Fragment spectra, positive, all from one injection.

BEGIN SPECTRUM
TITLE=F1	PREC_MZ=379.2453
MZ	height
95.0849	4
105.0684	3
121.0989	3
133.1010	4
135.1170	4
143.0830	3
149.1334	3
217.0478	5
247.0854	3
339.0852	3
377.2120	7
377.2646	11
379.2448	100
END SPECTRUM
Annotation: Low-mass fragments fit 135.1170 C10H15+, 133.1010 C10H13+. No confident formula. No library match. Elutes at 5.8 min.

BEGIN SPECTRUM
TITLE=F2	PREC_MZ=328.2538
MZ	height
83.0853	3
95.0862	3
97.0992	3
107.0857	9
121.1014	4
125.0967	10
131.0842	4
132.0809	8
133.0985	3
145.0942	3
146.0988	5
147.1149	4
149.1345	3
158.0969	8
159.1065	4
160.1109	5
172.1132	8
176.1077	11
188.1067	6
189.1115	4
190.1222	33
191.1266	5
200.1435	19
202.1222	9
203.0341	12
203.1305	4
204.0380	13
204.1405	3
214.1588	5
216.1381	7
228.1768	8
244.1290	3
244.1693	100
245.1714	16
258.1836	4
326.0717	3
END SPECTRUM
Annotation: Low-mass fragments fit 107.0857 C8H11+. No confident formula. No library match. Elutes at 5.9 min.

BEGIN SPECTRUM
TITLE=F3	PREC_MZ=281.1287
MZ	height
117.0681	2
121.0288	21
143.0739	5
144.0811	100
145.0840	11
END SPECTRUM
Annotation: Likely formula C17H16N2O2 ([M+H]+, ion C17H17N2O2+). Likely class: Indoles and derivatives. Confidence 0.90. Elutes at 6.0 min.
Candidates for C17H16N2O2 [M+H]+, with the chance of each: 4-hydroxy-N-[2-(1H-indol-3-yl)ethyl]benzamide, O=C(NCCc1c[nH]c2ccccc12)c1ccc(O)cc1, p=25% | 2-hydroxy-N-[2-(1H-indol-3-yl)ethyl]benzamide, O=C(NCCc1c[nH]c2ccccc12)c1ccccc1O, p=22% | 3-hydroxy-N-[2-(1H-indol-3-yl)ethyl]benzamide, O=C(NCCc1c[nH]c2ccccc12)c1cccc(O)c1, p=11% | not listed, p=42%
Assigned peaks: 144.0811: C10H10N+ | 121.0288: C7H5O2+

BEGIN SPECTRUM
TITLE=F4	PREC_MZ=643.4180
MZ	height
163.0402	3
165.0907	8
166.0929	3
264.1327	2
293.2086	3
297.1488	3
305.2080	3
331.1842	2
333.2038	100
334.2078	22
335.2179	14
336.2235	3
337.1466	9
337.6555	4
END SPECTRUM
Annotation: No confident formula. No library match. Elutes at 6.0 min.

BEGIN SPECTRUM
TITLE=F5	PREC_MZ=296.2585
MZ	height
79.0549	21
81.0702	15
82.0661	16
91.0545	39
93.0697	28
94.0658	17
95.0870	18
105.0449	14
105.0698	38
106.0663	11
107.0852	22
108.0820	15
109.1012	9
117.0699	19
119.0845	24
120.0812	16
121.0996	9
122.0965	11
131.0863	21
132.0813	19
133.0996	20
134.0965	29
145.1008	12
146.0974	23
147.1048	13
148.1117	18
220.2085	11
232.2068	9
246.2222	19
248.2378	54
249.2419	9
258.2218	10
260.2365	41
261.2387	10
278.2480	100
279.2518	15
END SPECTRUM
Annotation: Likely formula C18H33NO2 ([M+H]+, ion C18H34NO2+). Confidence 0.94. Elutes at 6.1 min.
Assigned peaks: 278.2480: C18H32NO+ | 260.2365: C18H30N+ | 248.2378: C17H30N+ | 246.2222: C17H28N+ | 232.2068: C16H26N+ | 148.1117: C10H14N+ | 147.1048: C10H13N+• | 146.0974: C10H12N+ | 145.1008: C11H13+ | 134.0965: C9H12N+ | 132.0813: C9H10N+ | 131.0863: C10H11+ | 122.0965: C8H12N+ | 120.0812: C8H10N+ | 117.0699: C9H9+ | 109.1012: C8H13+ | 107.0852: C8H11+ | 105.0698: C8H9+ | 94.0658: C6H8N+ | 93.0697: C7H9+ | 91.0545: C7H7+ | 82.0661: C5H8N+ | 81.0702: C6H9+ | 79.0549: C6H7+

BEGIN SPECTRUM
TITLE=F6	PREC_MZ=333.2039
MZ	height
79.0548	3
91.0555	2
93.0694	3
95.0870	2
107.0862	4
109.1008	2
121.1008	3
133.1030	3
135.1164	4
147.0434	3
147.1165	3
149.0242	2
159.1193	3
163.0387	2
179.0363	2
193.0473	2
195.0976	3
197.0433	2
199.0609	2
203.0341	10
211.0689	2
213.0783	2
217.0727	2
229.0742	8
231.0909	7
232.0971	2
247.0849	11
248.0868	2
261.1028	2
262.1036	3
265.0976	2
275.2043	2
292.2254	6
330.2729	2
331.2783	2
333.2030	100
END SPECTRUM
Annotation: Low-mass fragments fit 147.1165 C11H15+, 135.1164 C10H15+, 121.1008 C9H13+, 109.1008 C8H13+, 93.0694 C7H9+. No confident formula. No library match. Elutes at 6.1 min.

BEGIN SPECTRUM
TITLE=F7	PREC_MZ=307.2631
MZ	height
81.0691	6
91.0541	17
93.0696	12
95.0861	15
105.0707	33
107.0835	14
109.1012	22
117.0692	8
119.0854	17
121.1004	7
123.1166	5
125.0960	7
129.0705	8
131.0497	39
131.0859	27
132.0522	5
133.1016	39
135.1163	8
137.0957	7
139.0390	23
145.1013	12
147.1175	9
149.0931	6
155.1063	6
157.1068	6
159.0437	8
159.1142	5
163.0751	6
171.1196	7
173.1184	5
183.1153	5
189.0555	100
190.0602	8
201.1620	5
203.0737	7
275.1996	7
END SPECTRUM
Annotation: Ion formula C20H35O2+; adduct and structure open. Confidence 1.00. Elutes at 6.1 min.
Assigned peaks: 155.1063: C9H15O2+ | 147.1175: C11H15+ | 145.1013: C11H13+ | 137.0957: C9H13O+ | 135.1163: C10H15+ | 133.1016: C10H13+ | 131.0859: C10H11+ | 129.0705: C10H9+ | 125.0960: C8H13O+ | 123.1166: C9H15+ | 121.1004: C9H13+ | 119.0854: C9H11+ | 117.0692: C9H9+ | 109.1012: C8H13+ | 105.0707: C8H9+ | 95.0861: C7H11+ | 93.0696: C7H9+ | 91.0541: C7H7+ | 81.0691: C6H9+

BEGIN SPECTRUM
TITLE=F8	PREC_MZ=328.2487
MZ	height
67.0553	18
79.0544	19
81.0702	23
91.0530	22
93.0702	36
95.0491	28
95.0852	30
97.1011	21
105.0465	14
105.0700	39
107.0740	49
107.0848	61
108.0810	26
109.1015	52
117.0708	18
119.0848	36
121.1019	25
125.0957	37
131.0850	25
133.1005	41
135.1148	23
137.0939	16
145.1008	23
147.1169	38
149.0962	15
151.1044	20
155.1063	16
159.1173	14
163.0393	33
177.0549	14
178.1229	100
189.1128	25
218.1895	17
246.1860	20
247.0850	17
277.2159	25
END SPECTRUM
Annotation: Ion formula probably C18H34NO4+. Confidence 0.55. Elutes at 6.1 min.
Assigned peaks: 246.1860: C16H24NO+ | 218.1895: C15H24N+ | 189.1128: C9H17O4+ | 178.1229: C11H16NO+ | 159.1173: C12H15+ | 155.1063: C9H15O2+ | 149.0962: C10H13O+ | 147.1169: C11H15+ | 145.1008: C11H13+ | 133.1005: C10H13+ | 131.0850: C10H11+ | 125.0957: C8H13O+ | 121.1019: C9H13+ | 119.0848: C9H11+ | 117.0708: C9H9+ | 109.1015: C8H13+ | 108.0810: C7H10N+ | 107.0848: C8H11+ | 105.0700: C8H9+ | 97.1011: C7H13+ | 95.0852: C7H11+ | 95.0491: C6H7O+ | 93.0702: C7H9+ | 81.0702: C6H9+ | 79.0544: C6H7+

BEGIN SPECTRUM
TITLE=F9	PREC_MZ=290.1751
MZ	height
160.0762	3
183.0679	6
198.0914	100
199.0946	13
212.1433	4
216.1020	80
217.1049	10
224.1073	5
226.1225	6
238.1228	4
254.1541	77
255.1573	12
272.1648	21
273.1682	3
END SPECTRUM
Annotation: Ion formula C17H24NO3+; adduct and structure open. Confidence 0.97. Elutes at 6.1 min.
Assigned peaks: 272.1648: C17H22NO2+ | 254.1541: C17H20NO+ | 226.1225: C15H16NO+ | 224.1073: C15H14NO+ | 216.1020: C13H14NO2+ | 212.1433: C15H18N+

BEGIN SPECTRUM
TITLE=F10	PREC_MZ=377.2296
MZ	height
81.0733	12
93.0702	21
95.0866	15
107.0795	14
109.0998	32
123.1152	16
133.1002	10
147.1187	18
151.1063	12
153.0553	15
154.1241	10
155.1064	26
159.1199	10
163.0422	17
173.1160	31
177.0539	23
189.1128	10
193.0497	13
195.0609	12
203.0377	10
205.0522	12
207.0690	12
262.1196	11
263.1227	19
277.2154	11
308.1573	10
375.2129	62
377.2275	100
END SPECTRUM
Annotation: Low-mass fragments fit 155.1064 C9H15O2+, 93.0702 C7H9+. No confident formula. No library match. Elutes at 6.2 min.

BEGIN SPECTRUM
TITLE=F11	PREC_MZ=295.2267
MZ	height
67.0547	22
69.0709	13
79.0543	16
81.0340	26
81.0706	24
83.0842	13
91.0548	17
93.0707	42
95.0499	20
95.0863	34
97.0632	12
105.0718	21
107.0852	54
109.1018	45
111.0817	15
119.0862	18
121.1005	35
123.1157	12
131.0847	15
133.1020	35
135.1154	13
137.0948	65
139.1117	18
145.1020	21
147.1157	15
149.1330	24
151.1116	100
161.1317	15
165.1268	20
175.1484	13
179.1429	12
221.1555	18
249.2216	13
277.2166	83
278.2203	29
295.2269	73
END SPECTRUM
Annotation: Likely formula C18H30O3 ([M+H]+, ion C18H31O3+). Confidence 0.88. Elutes at 6.3 min.
Assigned peaks: 295.2269: C18H31O3+ (precursor) | 277.2166: C18H29O2+ | 249.2216: C17H29O+ | 179.1429: C12H19O+ | 175.1484: C13H19+ | 165.1268: C11H17O+ | 161.1317: C12H17+ | 151.1116: C10H15O+ | 149.1330: C11H17+ | 145.1020: C11H13+ | 139.1117: C9H15O+ | 133.1020: C10H13+ | 131.0847: C10H11+ | 121.1005: C9H13+ | 119.0862: C9H11+ | 109.1018: C8H13+ | 107.0852: C8H11+ | 95.0863: C7H11+ | 95.0499: C6H7O+ | 93.0707: C7H9+ | 91.0548: C7H7+ | 81.0706: C6H9+ | 81.0340: C5H5O+ | 79.0543: C6H7+ | 67.0547: C5H7+

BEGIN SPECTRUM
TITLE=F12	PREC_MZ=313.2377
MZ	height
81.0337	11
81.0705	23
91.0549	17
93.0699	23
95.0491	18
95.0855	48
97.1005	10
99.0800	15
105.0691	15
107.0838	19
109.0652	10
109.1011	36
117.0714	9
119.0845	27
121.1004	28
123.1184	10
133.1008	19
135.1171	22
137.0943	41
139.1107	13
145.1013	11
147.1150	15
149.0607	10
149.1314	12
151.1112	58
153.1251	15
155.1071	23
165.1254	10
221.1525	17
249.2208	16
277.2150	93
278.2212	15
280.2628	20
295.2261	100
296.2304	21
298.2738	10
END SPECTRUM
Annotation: Likely formula C18H32O4 ([M+H]+, ion C18H33O4+). Confidence 0.79. Elutes at 6.3 min.
Assigned peaks: 295.2261: C18H31O3+ | 249.2208: C17H29O+ | 155.1071: C9H15O2+ | 151.1112: C10H15O+ | 149.0607: C9H9O2+ | 145.1013: C11H13+ | 135.1171: C10H15+ | 133.1008: C10H13+ | 121.1004: C9H13+ | 109.1011: C8H13+ | 109.0652: C7H9O+ | 105.0691: C8H9+ | 99.0800: C6H11O+ | 97.1005: C7H13+ | 95.0855: C7H11+ | 95.0491: C6H7O+ | 93.0699: C7H9+ | 91.0549: C7H7+ | 81.0705: C6H9+ | 81.0337: C5H5O+

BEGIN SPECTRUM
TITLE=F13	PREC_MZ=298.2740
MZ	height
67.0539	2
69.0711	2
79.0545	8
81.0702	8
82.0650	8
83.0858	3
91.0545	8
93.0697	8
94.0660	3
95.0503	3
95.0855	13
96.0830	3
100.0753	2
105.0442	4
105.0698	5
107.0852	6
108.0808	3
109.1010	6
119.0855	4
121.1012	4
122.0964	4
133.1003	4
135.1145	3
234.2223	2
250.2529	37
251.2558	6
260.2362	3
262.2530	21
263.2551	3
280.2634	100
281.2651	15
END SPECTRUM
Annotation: A weak lead: SPB 18:2;O2, C18H35NO2, [M+H]+. Confidence 0.59. Elutes at 6.3 min.
Assigned peaks: 280.2634: C18H34NO+ | 262.2530: C18H32N+ | 250.2529: C17H32N+ | 133.1003: C10H13+ | 121.1012: C9H13+ | 109.1010: C8H13+ | 107.0852: C8H11+ | 105.0698: C8H9+ | 95.0855: C7H11+ | 93.0697: C7H9+ | 91.0545: C7H7+ | 82.0650: C5H8N+ | 81.0702: C6H9+ | 79.0545: C6H7+

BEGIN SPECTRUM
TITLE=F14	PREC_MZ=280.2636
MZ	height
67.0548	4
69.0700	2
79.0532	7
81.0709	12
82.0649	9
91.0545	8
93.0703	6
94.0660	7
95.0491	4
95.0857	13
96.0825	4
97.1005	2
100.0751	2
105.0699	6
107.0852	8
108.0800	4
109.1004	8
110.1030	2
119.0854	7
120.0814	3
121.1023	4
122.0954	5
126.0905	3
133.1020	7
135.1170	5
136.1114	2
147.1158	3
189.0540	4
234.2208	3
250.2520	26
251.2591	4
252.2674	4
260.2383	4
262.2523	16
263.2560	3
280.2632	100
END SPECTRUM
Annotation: A weak lead: SPB 18:2;O2, C18H35NO2, [M+H-H2O]+. Confidence 0.58. Elutes at 6.3 min.
Assigned peaks: 280.2632: C18H34NO+ (precursor) | 262.2523: C18H32N+ | 250.2520: C17H32N+ | 234.2208: C16H28N+ | 136.1114: C9H14N+ | 135.1170: C10H15+ | 133.1020: C10H13+ | 126.0905: C7H12NO+ | 120.0814: C8H10N+ | 119.0854: C9H11+ | 109.1004: C8H13+ | 108.0800: C7H10N+ | 107.0852: C8H11+ | 105.0699: C8H9+ | 100.0751: C5H10NO+ | 97.1005: C7H13+ | 95.0857: C7H11+ | 95.0491: C6H7O+ | 94.0660: C6H8N+ | 93.0703: C7H9+ | 91.0545: C7H7+ | 82.0649: C5H8N+ | 81.0709: C6H9+ | 69.0700: C5H9+ | 67.0548: C5H7+

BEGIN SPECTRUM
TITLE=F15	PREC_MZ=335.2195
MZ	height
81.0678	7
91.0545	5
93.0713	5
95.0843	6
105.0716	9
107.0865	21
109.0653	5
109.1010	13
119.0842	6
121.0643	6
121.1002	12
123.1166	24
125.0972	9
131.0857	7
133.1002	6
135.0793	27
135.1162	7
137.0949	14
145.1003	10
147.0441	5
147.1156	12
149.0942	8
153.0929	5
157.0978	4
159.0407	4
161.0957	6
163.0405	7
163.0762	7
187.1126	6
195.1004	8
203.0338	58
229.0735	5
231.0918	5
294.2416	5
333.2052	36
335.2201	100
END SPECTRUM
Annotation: Ion formula probably C18H32NaO4+. This spectrum alone may not be enough to confirm it. Elutes at 6.4 min.

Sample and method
Source given for the study: food metagenome
Instrument: maXis
Method: dilution 1x
Extract: ethanol
Project: GFOP - Food - Plate16 fruit/veg
Keywords: Global FoodOmics, GFOP, food, fruit, vegetable, metabolome
Repository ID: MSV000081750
